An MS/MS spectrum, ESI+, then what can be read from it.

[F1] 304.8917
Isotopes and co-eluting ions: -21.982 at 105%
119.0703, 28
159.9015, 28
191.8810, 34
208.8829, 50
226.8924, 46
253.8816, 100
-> Reads as inorganic or metal-containing ion. Estimated probability 0.80. RT 1.2 min. Energy setting: 30.

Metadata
Acquired on: Thermo Orbitrap Exploris 120
Study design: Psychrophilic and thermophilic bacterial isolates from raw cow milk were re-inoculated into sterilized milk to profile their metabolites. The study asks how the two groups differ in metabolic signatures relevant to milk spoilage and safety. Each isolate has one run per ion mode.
Strain: isolate ER1
Method: positive ion mode
Group: thermophile
Material: sterilized milk culture
Treatment: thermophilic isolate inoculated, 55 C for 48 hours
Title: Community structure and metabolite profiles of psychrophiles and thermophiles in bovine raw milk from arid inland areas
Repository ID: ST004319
